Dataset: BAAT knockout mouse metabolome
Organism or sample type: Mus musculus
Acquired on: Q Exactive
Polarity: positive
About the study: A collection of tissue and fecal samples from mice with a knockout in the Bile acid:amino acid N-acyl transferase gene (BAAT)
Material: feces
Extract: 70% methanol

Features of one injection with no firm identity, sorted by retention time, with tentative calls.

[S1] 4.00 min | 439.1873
[439.186,100] = C24H27N2O6+ precursor; [422.158,27] = C24H24NO6+; [384.361,4]; [376.123,8]; [358.112,6]; [323.090,40] = C19H15O5+; [315.133,5] = C17H19N2O4+; [298.108,8] = C17H16NO4+; [293.203,10]; [292.202,18]
[291.065,15] = C18H11O4+; [263.070,11] = C17H11O3+; [256.059,53] = C14H10NO4+; [241.035,7]; [235.073,5]; [213.124,6] = C10H17N2O3+; [205.105,14]; [204.102,48] = C12H14NO2+; [201.053,87]; [178.049,4] = C9H8NO3+
[151.039,5] = C8H7O3+; [148.047,14]; [147.044,83] = C9H7O2+; [119.049,26] = C8H7O+; [91.067,6]; [86.096,8] = C5H12N+; [72.081,57] = C4H10N+; [70.065,12] = C4H8N+
Interpretation: Ion formula probably C24H27N2O6+. A better scan would help confirm this.

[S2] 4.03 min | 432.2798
[415.253,35] = C18H39O10+; [314.188,6]; [177.112,23] = C8H17O4+ (piece *CCOCCOCCOCCO); [145.918,6]; [133.086,62] = C6H13O3+ (piece *CCOCCOCCO); [124.844,6]; [91.062,10]; [89.060,100] = C4H9O2+ (piece *CCOCCO); [70.065,9]; [57.904,6]
Interpretation: Likely Nonaethylene glycol, OCCOCCOCCOCCOCCOCCOCCOCCOCCO (C18H38O10, [M+NH4]+). Class: Organooxygen compounds.
Ranked candidates for C18H38O10 [M+NH4]+: 0.86 Nonaethylene glycol, OCCOCCOCCOCCOCCOCCOCCOCCOCCO | 0.14 other

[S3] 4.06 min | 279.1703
[279.168,15] = C15H23N2O3+ precursor; [204.043,7]; [166.086,6] = C9H12NO2+; [156.011,4]; [149.023,29] = C8H5O3+; [132.101,4]; [124.087,6]; [120.081,100] = C8H10N+; [108.044,4] = C6H6NO+; [103.054,7] = C8H7+
[95.086,3]; [93.070,4]; [92.049,5] = C6H6N+; [86.096,73] = C5H12N+; [81.070,3]; [69.070,3]; [57.070,3]
Interpretation: [M+H]+ of C15H22N2O3; a weak lead is H-Ile-Phe, CCC(C)C(N)C(=O)NC(Cc1ccccc1)C(=O)O or something close to it. Class: Carboxylic acids and derivatives.
Ranked candidates for C15H22N2O3 [M+H]+: 0.12 H-Leu-Phe-OH, CC(C)CC(N)C(=O)NC(Cc1ccccc1)C(=O)O | 0.06 H-Phe-Leu-OH, CC(C)CC(NC(=O)C(N)Cc1ccccc1)C(=O)O | 0.05 H-Ile-Phe, CCC(C)C(N)C(=O)NC(Cc1ccccc1)C(=O)O | 0.03 Phenylalanylisoleucine, CCC(C)C(NC(=O)C(N)Cc1ccccc1)C(=O)O | 0.74 other

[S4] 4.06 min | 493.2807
[493.280,100] = C28H37N4O4+ precursor; [450.233,7]; [395.162,14]; [336.032,7]; [322.141,8] = C18H18N4O2+•; [265.084,30] = C15H11N3O2+•; [251.070,7] = C16H11O3+; [173.957,6]; [155.118,22] = C8H15N2O+; [146.036,6] = C9H6O2+•
[134.047,6] = C7H6N2O+•; [120.057,18] = C8H8O+•; [119.049,25] = C8H7O+; [113.071,6] = C5H9N2O+; [112.112,17] = C7H14N+; [107.049,8] = C7H7O+; [100.075,14] = C5H10NO+; [98.096,11] = C6H12N+; [91.054,11] = C7H7+; [84.081,16] = C5H10N+
[83.945,7]; [77.942,6]; [70.065,8] = C4H8N+; [60.950,5]
Interpretation: Ion C28H37N4O4+, likely [M+H]+ of C28H36N4O4; structure open.
Ranked candidates for C28H36N4O4 [M+H]+: 0.24 O=C1C2c3cc(ccc3OC2c2ccc(O)cc2)C2CC(O)=NCCCN1CCCCNCCCN2 | 0.20 O=C1CC2NCCCNCCCCN(CCCN1)C(=O)C=Cc1ccc(O)c(c1)Oc1ccc2cc1 | 0.06 O=C1CC2NCCCNCCCCN(CCCN1)C(=O)C1c3c(cccc32)OC1c1ccc(O)cc1 | 0.03 O=C1CC2NCCCCNCCCN(CCCN1)C(=O)C1c3cc2ccc3OC1c1ccc(O)cc1 | 0.47 other

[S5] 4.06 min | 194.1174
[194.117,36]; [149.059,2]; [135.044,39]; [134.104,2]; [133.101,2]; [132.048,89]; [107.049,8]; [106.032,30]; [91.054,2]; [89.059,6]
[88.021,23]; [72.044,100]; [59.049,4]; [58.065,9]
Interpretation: Ion formula C11H16NO2+; adduct and structure open. A better scan would help confirm this.

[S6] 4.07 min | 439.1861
[439.185,100] = C24H27N2O6+ precursor; [422.159,29] = C24H24NO6+; [376.122,7]; [358.112,12]; [323.090,29] = C19H15O5+; [316.102,4]; [298.106,13] = C17H16NO4+; [296.104,5]; [292.202,9]; [291.064,11] = C18H11O4+
[274.188,4]; [263.069,10]; [256.060,50] = C14H10NO4+; [235.074,5]; [213.124,7] = C10H17N2O3+; [205.105,6]; [204.102,15] = C12H14NO2+; [201.053,61]; [196.061,5] = C9H10NO4+; [179.034,5] = C9H7O4+
[150.053,3]; [148.047,7]; [147.044,39] = C9H7O2+; [119.049,7] = C8H7O+; [86.096,5] = C5H12N+; [72.081,39] = C4H10N+; [70.065,11] = C4H8N+; [60.044,3] = C2H6NO+
Interpretation: Ion C24H27N2O6+, likely [M+H]+ of C24H26N2O6; structure open. A better scan would help confirm this.

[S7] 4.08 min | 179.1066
[179.106,22] = C11H15O2+ precursor; [165.060,2]; [164.041,3]; [161.096,15] = C11H13O+; [146.960,5]; [137.096,14] = C9H13O+; [135.080,2]; [133.101,28] = C10H13+; [128.951,8]; [119.085,100] = C9H11+
[117.070,8] = C9H9+; [114.971,5]; [105.070,10] = C8H9+; [95.049,3]; [93.069,2]; [91.067,7]; [91.061,3]; [79.054,3]; [67.054,3]; [59.049,3]
[55.934,4]
Interpretation: Ion C11H15O2+, likely [M+H]+ of C11H14O2; structure open.

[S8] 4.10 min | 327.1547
[327.154,8] = C15H23N2O6+ precursor; [309.143,5] = C15H21N2O5+; [292.117,84] = C15H18NO5+; [291.135,6]; [284.149,5] = C14H22NO5+; [274.107,35] = C15H16NO4+; [267.133,57] = C13H19N2O4+; [264.122,26] = C14H18NO4+; [250.107,100] = C13H16NO4+; [249.124,23]
[224.127,28] = C12H18NO3+; [222.112,70] = C12H16NO3+; [194.118,6] = C11H16NO2+; [178.123,25] = C11H16NO+; [166.049,6] = C8H8NO3+; [160.039,11] = C9H6NO2+; [150.055,9] = C8H8NO2+; [138.055,5] = C7H8NO2+; [136.039,13] = C7H6NO2+; [122.060,5] = C7H8NO+
[118.028,5] = C7H4NO+; [110.060,8] = C6H8NO+; [108.044,12] = C6H6NO+; [98.984,9]; [94.065,5] = C6H8N+; [80.049,8] = C5H6N+; [70.065,4]; [69.070,12] = C5H9+
Interpretation: Ion C15H23N2O6+, likely [M+H]+ of C15H22N2O6; structure open.

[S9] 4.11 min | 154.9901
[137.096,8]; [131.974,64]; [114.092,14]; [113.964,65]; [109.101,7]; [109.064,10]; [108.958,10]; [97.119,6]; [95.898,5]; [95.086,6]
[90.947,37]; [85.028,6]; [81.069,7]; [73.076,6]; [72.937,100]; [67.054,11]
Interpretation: Reads as inorganic or metal-containing ion.

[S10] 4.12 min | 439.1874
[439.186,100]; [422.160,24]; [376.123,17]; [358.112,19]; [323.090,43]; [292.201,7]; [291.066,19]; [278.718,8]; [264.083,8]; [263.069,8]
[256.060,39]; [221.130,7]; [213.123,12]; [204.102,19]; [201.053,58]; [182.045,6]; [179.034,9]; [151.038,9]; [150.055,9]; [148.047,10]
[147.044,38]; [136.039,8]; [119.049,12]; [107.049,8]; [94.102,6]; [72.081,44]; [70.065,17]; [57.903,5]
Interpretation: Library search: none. No formula scored well. Precursor loses NH3 to 422.160. Low-mass fragments fit 107.049 C7H7O+, 72.081 C4H10N+, 70.065 C4H8N+.

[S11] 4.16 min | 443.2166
[443.219,100] = C24H31N2O6+ precursor; [425.207,24] = C24H29N2O5+; [354.132,17] = C20H20NO5+; [313.107,25] = C18H17O5+; [281.079,11]; [271.096,13] = C16H15O4+; [254.721,8]; [244.270,7]; [225.091,13] = C15H13O2+; [177.054,25] = C10H9O3+
[145.028,14] = C9H5O2+; [137.059,12] = C8H9O2+; [117.034,8] = C8H5O+; [116.070,9] = C5H10NO2+; [114.102,16]; [107.049,11] = C7H7O+; [72.081,85] = C4H10N+; [70.065,13] = C4H8N+
Interpretation: Ion formula C24H31N2O6+; adduct and structure open. A better scan would help confirm this.

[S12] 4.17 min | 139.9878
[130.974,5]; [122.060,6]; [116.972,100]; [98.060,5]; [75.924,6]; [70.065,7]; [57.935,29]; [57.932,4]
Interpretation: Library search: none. No formula scored well.

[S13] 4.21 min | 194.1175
[194.117,100] = C11H16NO2+ precursor; [149.059,10] = C9H9O2+; [135.044,91] = C8H7O2+; [132.048,65]; [107.049,20] = C7H7O+; [106.032,21]; [91.054,4] = C7H7+; [89.059,4]; [88.021,9]; [72.044,75] = C3H6NO+
[59.049,8] = C3H7O+; [58.065,17] = C3H8N+
Interpretation: Ion formula probably C11H16NO2+. A better scan would help confirm this.

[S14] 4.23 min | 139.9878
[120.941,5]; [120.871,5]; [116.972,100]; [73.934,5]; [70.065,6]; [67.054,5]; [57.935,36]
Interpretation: Reads as inorganic or metal-containing ion. A better scan would help confirm this.

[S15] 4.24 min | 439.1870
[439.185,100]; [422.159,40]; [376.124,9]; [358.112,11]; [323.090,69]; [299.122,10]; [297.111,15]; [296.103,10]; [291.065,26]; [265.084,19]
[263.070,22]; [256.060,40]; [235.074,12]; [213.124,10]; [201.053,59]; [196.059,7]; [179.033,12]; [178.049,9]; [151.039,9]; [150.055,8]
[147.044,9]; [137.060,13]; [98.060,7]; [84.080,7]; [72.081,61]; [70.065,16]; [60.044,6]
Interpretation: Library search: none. No formula scored well. Precursor loses NH3 to 422.159. Low-mass fragments fit 98.060 C5H8NO+, 84.080 C5H10N+, 72.081 C4H10N+, 70.065 C4H8N+, 60.044 C2H6NO+.

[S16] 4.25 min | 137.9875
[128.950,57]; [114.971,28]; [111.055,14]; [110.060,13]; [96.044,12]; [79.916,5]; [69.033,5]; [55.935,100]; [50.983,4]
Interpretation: Reads as inorganic or metal-containing ion.

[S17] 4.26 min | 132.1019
[132.102,3] = C6H14NO2+ precursor; [98.007,2]; [97.009,6]; [89.002,5]; [88.004,9]; [86.096,100] = C5H12N+; [72.937,4]; [72.081,4] = C4H10N+; [72.044,55] = C3H6NO+; [69.070,5] = C5H9+
Interpretation: [M+H]+ of C6H13NO2; a weak lead is Leucine, CC(C)CC(N)C(=O)O or something close to it. Class: Carboxylic acids and derivatives.
Ranked candidates for C6H13NO2 [M+H]+: 0.68 Leucine, CC(C)CC(N)C(=O)O | 0.04 Isoleucine, CCC(C)C(N)C(=O)O | 0.28 other

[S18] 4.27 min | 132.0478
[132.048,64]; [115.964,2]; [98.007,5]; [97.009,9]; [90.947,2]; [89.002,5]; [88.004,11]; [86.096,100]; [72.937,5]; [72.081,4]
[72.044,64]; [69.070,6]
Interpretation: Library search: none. No formula scored well. Low-mass fragments fit 72.044 C3H6NO+, 69.070 C5H9+.

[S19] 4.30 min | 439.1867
[439.186,100] = C24H27N2O6+ precursor; [422.159,56] = C24H24NO6+; [421.854,6]; [394.165,7] = C23H24NO5+; [376.122,15]; [358.113,11]; [323.090,70] = C19H15O5+; [298.110,7]; [297.111,14] = C18H17O4+; [296.103,9] = C18H16O4+•
[291.065,28] = C18H11O4+; [280.071,7]; [277.087,6]; [265.086,15] = C17H13O3+; [263.070,15] = C17H11O3+; [256.060,29] = C14H10NO4+; [237.090,12] = C16H13O2+; [235.075,10] = C16H11O2+; [201.054,63] = C12H9O3+; [196.059,9] = C9H10NO4+
[182.044,6] = C8H8NO4+; [179.033,9]; [178.050,7] = C9H8NO3+; [147.044,8] = C9H7O2+; [137.060,5] = C8H9O2+; [98.060,6] = C5H8NO+; [72.081,69] = C4H10N+; [70.065,14] = C4H8N+
Interpretation: Ion C24H27N2O6+, likely [M+H]+ of C24H26N2O6; structure open. A better scan would help confirm this.
